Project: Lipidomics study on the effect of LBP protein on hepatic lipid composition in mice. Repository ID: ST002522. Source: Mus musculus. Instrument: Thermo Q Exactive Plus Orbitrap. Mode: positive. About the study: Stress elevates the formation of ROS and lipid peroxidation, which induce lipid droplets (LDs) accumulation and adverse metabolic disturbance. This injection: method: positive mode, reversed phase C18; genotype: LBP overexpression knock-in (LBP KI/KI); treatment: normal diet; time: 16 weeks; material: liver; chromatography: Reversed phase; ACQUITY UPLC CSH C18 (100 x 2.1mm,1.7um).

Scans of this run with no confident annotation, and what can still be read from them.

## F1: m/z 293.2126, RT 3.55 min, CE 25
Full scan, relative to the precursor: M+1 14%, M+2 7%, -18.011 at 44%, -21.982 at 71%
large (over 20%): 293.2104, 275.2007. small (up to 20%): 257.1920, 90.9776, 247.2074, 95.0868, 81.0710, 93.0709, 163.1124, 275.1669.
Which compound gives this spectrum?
Losses from the precursor: 2 H2O to 257.1920, CH2O2 to 247.2074. Fragments with one fitting formula: 95.0868 C7H11+, 93.0709 C7H9+, 81.0710 C6H9+. No confident formula. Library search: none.

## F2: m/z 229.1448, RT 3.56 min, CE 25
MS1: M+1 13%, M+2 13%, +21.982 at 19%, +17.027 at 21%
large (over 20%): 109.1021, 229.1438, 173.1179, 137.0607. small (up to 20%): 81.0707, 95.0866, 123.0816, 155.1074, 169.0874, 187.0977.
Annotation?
Losses from the precursor: C3H6 to 187.0977. Fragments with one fitting formula: 123.0816 C8H11O+, 109.1021 C8H13+, 95.0866 C7H11+, 81.0707 C6H9+. No confident formula. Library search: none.

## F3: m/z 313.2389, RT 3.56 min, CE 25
large (over 20%): 271.2280, 295.2281, 109.1023 [C8H13+], 277.2171, 95.0865 [C7H11+], 81.0708 [C6H9+], 83.0865 [C6H11+], 97.1022 [C7H13+], 85.1022 [C6H13+], 248.9015.
Best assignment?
The ion is C18H33O4+. The spectrum may be mixed.
Candidates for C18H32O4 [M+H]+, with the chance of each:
- 16-acetyloxyhexadec-9-enoic acid, CC(=O)OCCCCCCC=CCCCCCCCC(=O)O: 0.06
- none of these: 0.94
